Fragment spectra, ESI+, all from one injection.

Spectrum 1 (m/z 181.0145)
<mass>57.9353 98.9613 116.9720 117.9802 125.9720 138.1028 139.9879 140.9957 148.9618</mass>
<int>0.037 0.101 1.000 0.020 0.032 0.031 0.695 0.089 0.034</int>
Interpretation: Reads as inorganic or metal-containing ion. Confidence 0.80. Eluted at 22.8 min.

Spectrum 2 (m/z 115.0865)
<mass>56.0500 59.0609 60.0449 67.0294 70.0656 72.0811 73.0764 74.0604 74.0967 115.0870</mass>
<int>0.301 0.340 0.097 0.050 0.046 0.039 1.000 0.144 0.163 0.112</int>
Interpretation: Likely formula C5H10N2O ([M+H]+, ion C5H11N2O+). Confidence 0.89. Eluted at 22.8 min.
Chance of each structure for C5H10N2O [M+H]+: N-(1-aminopropylidene)acetamide, CCC(N)=NC(C)=O (12%); N-ethanimidoyl-N-methylacetamide, CC(=N)N(C)C(C)=O (5%); none of these (83%)
Peak formulas, by exact mass: 56.0500 C3H6N+; 59.0609 C2H7N2+; 60.0449 C2H6NO+; 67.0294 C3H3N2+; 70.0656 C4H8N+; 73.0764 C3H9N2+; 74.0604 C3H8NO+; 115.0870 C5H11N2O+ (precursor)

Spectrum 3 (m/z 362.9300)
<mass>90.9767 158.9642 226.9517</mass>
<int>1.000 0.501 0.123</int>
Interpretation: Reads as salt cluster ion (C2H9O10SNa6+). Confidence 0.97. Eluted at 22.8 min.

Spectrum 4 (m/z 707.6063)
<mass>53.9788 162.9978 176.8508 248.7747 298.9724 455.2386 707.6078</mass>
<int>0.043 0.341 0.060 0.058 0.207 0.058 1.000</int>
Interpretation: Tentative composition C44H80N2NaO3+. This ion alone may not settle the call. Eluted at 22.8 min.

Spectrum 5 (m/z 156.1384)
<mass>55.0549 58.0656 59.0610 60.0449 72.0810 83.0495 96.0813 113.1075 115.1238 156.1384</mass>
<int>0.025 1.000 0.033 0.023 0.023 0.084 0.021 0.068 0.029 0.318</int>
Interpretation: Tentatively Triacetonamine, CC1(C)CC(=O)CC(C)(C)N1 or a related isomer (C9H17NO, [M+H]+). Class: Piperidines. Confidence 0.66. Eluted at 22.8 min.
Chance of each structure for C9H17NO [M+H]+: Triacetonamine, CC1(C)CC(=O)CC(C)(C)N1 (42%); none of these (58%)
Peak formulas, by exact mass: 58.0656 C3H8N+; 83.0495 C5H7O+; 156.1384 C9H18NO+ (precursor)

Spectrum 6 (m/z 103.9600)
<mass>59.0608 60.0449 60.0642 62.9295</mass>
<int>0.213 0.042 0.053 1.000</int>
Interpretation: Reads as inorganic or metal-containing ion. This scan alone may not settle the call. Confidence 0.78. Eluted at 22.8 min.

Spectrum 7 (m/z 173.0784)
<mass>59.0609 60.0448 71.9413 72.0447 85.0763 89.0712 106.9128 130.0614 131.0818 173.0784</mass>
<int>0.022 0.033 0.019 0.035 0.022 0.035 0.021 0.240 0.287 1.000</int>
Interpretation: By mass alone: 131.0818 C5H11N2O2+. No formula scored well. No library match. Eluted at 22.8 min.

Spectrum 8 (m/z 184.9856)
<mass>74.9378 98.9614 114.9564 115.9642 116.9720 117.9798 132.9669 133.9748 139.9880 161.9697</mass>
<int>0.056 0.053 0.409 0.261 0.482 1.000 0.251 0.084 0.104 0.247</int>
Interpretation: Reads as inorganic or metal-containing ion. Confidence 0.80. Eluted at 22.8 min.

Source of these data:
Mass spectrometer: Q-Exactive plus
Study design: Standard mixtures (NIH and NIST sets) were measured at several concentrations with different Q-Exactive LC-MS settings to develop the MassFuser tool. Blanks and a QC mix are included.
Run type: standard
Material: NIH standard mixture
Dose: concentration level 1
Method: MS1 resolution 35K, TOP4
Title: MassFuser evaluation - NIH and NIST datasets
